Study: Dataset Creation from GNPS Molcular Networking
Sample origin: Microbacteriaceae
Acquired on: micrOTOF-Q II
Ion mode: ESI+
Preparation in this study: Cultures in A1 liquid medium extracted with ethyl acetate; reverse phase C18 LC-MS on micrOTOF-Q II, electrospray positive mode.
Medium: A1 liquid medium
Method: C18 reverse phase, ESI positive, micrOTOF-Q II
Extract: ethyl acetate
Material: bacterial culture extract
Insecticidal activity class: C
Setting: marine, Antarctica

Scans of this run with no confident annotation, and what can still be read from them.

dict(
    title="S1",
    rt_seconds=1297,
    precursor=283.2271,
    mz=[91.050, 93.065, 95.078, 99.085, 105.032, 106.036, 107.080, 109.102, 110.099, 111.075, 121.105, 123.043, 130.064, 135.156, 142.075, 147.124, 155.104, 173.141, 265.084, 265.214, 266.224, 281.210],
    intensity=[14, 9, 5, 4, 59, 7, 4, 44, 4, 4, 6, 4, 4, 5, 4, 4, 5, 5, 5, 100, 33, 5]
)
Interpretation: Best ion formula, uncertain: C17H31O3+.
Annotated peaks: 265.214 C17H29O2+ (loss of H2O); 123.043 C7H7O2+

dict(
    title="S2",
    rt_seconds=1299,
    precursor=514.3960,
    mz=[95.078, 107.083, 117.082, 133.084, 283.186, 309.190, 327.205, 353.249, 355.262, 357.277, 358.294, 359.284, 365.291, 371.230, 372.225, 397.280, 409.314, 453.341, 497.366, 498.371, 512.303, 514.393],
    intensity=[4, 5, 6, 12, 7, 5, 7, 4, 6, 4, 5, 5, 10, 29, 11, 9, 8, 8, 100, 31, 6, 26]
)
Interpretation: Best ion formula, uncertain: C25H56NO9+. This spectrum alone may not be enough to confirm it.
Annotated peaks: 514.393 precursor; 497.366 C25H53O9+ (loss of NH3); 453.341 C23H49O8+ (loss of C2H7NO); 409.314 C21H45O7+

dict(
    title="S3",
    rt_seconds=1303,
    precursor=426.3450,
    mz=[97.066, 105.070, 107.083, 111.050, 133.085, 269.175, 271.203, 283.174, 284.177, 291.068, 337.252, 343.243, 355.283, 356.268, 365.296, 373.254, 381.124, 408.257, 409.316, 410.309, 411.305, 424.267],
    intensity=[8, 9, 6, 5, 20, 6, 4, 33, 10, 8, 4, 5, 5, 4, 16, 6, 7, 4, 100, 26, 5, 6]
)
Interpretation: Neutral losses: NH3 to 409.316. Small ions: 105.070 C8H9+.

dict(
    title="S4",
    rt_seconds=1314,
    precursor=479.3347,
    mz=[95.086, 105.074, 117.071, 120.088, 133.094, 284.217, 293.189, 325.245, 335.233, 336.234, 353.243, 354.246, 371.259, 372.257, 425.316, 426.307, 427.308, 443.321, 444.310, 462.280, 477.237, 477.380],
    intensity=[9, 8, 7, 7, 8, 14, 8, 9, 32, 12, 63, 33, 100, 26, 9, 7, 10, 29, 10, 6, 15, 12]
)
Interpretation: Best ion formula, uncertain: C28H47O6+. This scan alone may not settle the call. Much of the strong signal is not assigned to this ion.

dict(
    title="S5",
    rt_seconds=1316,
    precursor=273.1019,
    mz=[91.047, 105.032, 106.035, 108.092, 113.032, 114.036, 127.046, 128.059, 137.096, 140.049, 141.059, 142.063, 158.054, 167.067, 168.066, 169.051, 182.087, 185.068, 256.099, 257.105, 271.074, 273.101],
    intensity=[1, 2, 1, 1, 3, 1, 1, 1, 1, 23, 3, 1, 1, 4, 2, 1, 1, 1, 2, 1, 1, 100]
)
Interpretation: Neutral losses: C5H8O4 to 141.059. Formula candidates: C18H13N2O+ (36% of fragment height).

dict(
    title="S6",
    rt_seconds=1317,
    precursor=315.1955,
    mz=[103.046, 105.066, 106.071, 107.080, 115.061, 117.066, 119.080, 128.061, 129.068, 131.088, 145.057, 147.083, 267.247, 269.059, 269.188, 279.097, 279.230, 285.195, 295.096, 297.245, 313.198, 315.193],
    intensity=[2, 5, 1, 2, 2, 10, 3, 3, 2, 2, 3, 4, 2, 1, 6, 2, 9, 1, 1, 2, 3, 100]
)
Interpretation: Best ion formula, uncertain: C20H27O3+.

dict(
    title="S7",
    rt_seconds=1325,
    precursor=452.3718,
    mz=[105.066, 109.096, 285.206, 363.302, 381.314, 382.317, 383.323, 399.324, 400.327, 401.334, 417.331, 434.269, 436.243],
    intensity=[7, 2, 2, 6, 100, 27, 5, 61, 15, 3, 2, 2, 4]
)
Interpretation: Best ion formula, uncertain: C27H50NO4+.
Structure candidates for C27H46O4 [M+NH4]+, most likely first: 7alpha,12alpha,24-trihydroxy-5beta-cholestan-3-one, CC(C)C(O)CCC(C)C1CCC2C3C(O)CC4CC(=O)CCC4(C)C3CC(O)C12C, p=4%; 5alpha-Cholest-25-ene-3alpha,7alpha,12alpha,26-tetrol, CC(=CO)CCCC(C)C1CCC2C3C(O)CC4CC(O)CCC4(C)C3CC(O)C12C, p=4%; 3alpha,12alpha,25-Trihydroxy-5beta-cholestan-7-one, CC(CCCC(C)(C)O)C1CCC2C3C(=O)CC4CC(O)CCC4(C)C3CC(O)C12C, p=3%; not listed, p=89%
Annotated peaks: 399.324 C27H43O2+ (loss of 2 H2O + NH3); 381.314 C27H41O+ (loss of H9NO3); 363.302 C27H39+ (loss of H11NO4)

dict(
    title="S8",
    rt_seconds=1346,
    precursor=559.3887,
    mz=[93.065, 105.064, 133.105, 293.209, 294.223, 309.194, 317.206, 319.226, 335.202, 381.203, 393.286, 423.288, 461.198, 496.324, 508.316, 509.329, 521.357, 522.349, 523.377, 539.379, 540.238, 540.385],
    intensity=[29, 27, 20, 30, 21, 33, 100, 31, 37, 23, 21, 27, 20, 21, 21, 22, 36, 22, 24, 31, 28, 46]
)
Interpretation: Neutral losses: HF to 539.379.

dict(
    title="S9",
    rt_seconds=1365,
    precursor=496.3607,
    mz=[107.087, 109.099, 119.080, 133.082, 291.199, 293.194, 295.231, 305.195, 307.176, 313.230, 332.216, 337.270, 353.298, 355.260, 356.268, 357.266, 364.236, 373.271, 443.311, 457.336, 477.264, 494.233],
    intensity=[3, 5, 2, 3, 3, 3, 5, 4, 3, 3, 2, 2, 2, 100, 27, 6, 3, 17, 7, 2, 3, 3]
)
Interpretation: Composition C28H50NO6+; not identified further. Much of the strong signal is not assigned to this ion.

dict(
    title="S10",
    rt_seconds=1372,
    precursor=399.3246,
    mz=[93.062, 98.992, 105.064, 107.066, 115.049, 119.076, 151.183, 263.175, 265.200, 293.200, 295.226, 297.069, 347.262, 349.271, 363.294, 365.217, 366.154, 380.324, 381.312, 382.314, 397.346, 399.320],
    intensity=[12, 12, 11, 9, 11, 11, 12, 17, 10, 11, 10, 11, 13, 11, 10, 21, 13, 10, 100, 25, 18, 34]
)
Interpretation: Neutral losses: H2O to 381.312. Small ions: 115.049 C4H7N2O2+. Formula candidates: C27H43O2+ (13% of fragment height).

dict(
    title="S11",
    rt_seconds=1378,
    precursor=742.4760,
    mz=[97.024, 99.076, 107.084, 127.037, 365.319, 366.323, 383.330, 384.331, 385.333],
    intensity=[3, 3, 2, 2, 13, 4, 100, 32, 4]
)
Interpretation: Likely formula C39H64O12 ([M+NH4]+, ion C39H68NO12+). Class: Steroids and steroid derivatives.
Structure candidates for C39H64O12 [M+NH4]+, most likely first: 1-Hydroxyvitamin D3 cellobioside, C=C1C(=CC=C2CCCC3(C)C2CCC3C(C)CCCC(C)C)CC(OC2OC(CO)C(OC3OC(CO)C(O)C(O)C3O)C(O)C2O)CC1O, p=24%; not listed, p=76%
Annotated peaks: 383.330 C27H43O+; 365.319 C27H41+

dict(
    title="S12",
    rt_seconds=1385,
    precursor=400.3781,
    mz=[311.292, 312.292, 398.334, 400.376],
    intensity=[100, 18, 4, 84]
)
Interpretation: [M]+ of C24H50NO3; a weak lead is 2-hydroxyethyl-dimethyl-(2-octadecanoyloxyethyl)azanium, CCCCCCCCCCCCCCCCCC(=O)OCC[N+](C)(C)CCO or something close to it.
Structure candidates for C24H50NO3 [M]+, most likely first: 2-hydroxyethyl-dimethyl-(2-octadecanoyloxyethyl)azanium, CCCCCCCCCCCCCCCCCC(=O)OCC[N+](C)(C)CCO, p=59%; not listed, p=41%
Annotated peaks: 400.376 precursor; 311.292 C20H39O2+ (loss of C4H11NO)

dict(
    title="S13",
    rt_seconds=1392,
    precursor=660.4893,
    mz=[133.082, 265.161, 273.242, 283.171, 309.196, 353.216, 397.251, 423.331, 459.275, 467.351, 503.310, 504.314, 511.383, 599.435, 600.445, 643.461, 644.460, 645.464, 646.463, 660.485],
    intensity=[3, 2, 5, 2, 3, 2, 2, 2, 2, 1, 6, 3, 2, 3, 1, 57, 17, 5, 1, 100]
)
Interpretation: [M+NH4]+ of C32H66O12; a weak lead is CCCCCCCCCCOCCOCCOCCOCCOCCOCCOCCOCCOCCOCCOCCO or something close to it. Class: Organooxygen compounds.
Structure candidates for C32H66O12 [M+NH4]+, most likely first: CCCCCCCCCCOCCOCCOCCOCCOCCOCCOCCOCCOCCOCCOCCO, p=57%; not listed, p=43%
Annotated peaks: 660.485 precursor; 643.461 C32H67O12+ (loss of NH3); 599.435 C30H63O11+ (loss of C2H7NO); 353.216 C16H33O8+; 273.242 C16H33O3+

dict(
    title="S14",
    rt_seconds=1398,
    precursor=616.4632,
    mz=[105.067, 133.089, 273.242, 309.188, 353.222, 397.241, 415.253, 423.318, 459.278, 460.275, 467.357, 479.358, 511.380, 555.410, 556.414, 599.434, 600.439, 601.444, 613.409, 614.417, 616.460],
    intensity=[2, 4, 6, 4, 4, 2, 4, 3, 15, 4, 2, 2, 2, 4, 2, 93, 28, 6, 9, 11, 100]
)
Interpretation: [M+NH4]+ of C30H62O11; a weak lead is CCCCCCCCCCOCCOCCOCCOCCOCCOCCOCCOCCOCCOCCO or something close to it. Class: Organooxygen compounds.
Structure candidates for C30H62O11 [M+NH4]+, most likely first: CCCCCCCCCCOCCOCCOCCOCCOCCOCCOCCOCCOCCOCCO, p=50%; not listed, p=50%
Annotated peaks: 616.460 precursor; 599.434 C30H63O11+ (loss of NH3); 555.410 C28H59O10+ (loss of C2H7NO); 459.278 C20H43O11+; 415.253 C18H39O10+; 309.188 C14H29O7+; 273.242 C16H33O3+

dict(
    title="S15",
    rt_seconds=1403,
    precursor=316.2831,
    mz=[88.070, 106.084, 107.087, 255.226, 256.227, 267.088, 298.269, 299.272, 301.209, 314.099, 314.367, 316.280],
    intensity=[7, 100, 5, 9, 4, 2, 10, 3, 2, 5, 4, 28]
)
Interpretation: Best ion formula, uncertain: C18H38NO3+. This scan alone may not settle the call. Much of the strong signal is not assigned to this ion.

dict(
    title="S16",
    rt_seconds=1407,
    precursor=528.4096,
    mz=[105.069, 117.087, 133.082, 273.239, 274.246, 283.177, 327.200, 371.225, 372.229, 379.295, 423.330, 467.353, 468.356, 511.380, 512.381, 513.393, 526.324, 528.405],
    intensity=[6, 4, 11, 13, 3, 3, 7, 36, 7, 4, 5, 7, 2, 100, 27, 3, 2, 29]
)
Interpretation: Neutral losses: NH3 to 511.380. Small ions: 105.069 C8H9+.

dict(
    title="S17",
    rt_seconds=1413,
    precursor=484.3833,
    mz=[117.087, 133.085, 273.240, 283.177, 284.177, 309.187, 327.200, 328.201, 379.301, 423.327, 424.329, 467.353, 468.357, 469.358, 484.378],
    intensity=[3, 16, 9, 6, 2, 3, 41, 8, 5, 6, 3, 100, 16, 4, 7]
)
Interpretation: Likely formula C24H50O8 ([M+NH4]+, ion C24H54NO8+). This scan alone may not settle the call.
Structure candidates for C24H50O8 [M+NH4]+, most likely first: CCCCCCCCCCOCCOCCOCCOCCOCCOCCOCCO, p=39%; CC(C)CCCCCCCOCCOCCOCCOCCOCCOCCOCCO, p=8%; not listed, p=53%
Annotated peaks: 484.378 precursor; 467.353 C24H51O8+ (loss of NH3); 327.200 C14H31O8+; 133.085 C6H13O3+

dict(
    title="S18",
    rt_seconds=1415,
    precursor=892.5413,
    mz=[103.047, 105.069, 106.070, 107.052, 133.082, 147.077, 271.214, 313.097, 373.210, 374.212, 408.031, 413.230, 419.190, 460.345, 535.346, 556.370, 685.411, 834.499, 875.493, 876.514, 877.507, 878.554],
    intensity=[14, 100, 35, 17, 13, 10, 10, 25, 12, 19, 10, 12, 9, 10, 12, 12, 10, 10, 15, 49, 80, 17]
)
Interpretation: Small ions: 105.069 C8H9+.

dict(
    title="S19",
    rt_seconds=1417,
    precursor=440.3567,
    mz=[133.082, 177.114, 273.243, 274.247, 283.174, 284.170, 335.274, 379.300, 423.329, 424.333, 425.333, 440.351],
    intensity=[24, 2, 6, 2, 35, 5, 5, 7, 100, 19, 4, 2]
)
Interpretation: Likely formula C22H46O7 ([M+NH4]+, ion C22H50NO7+). This scan alone may not settle the call.
Structure candidates for C22H46O7 [M+NH4]+, most likely first: CCCCCCCCCCOCCOCCOCCOCCOCCOCCO, p=15%; not listed, p=85%
Annotated peaks: 423.329 C22H47O7+ (loss of NH3); 284.170 C11H26NO7+; 283.174 C12H27O7+

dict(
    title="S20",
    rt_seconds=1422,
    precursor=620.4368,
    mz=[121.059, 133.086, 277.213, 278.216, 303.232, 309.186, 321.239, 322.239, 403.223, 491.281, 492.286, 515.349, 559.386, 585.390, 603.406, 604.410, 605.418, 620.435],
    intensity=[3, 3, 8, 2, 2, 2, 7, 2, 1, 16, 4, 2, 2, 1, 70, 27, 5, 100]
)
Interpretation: Best ion formula, uncertain: C32H62NO10+. This spectrum alone may not be enough to confirm it.
Structure candidates for C32H58O10 [M+NH4]+, most likely first: Igepal CA, CC(C)(C)CC(C)(C)c1ccc(OCCOCCOCCOCCOCCOCCOCCOCCOCCO)cc1, p=31%; CCCCCCCCc1ccc(OCCOCCOCCOCCOCCOCCOCCOCCOCCO)cc1, p=7%; not listed, p=62%
Annotated peaks: 620.435 precursor; 603.406 C32H59O10+ (loss of NH3); 491.281 C24H43O10+

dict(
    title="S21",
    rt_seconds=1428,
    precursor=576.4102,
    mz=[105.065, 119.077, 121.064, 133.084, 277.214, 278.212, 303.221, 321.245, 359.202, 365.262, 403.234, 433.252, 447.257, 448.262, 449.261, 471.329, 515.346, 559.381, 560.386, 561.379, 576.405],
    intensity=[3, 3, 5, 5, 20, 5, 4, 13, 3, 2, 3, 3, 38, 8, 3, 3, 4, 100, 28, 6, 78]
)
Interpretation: Best ion formula, uncertain: C30H58NO9+. This spectrum alone may not be enough to confirm it.
Structure candidates for C30H54O9 [M+NH4]+, most likely first: Anapoe-X-114, CC(C)(C)CC(C)(C)c1ccc(OCCOCCOCCOCCOCCOCCOCCOCCO)cc1, p=24%; CCCCCCCCc1ccc(OCCOCCOCCOCCOCCOCCOCCOCCO)cc1, p=16%; not listed, p=60%
Annotated peaks: 576.405 precursor; 559.381 C30H55O9+ (loss of NH3); 447.257 C22H39O9+; 277.214 C18H29O2+; 121.064 C8H9O+

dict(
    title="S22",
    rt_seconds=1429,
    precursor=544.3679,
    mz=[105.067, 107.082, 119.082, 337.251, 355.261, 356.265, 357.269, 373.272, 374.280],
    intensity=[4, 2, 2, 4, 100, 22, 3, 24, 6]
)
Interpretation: Likely formula C32H46O6 ([M+NH4]+, ion C32H50NO6+). Class: Steroids and steroid derivatives.
Annotated peaks: 373.272 C24H37O3+; 355.261 C24H35O2+; 337.251 C24H33O+
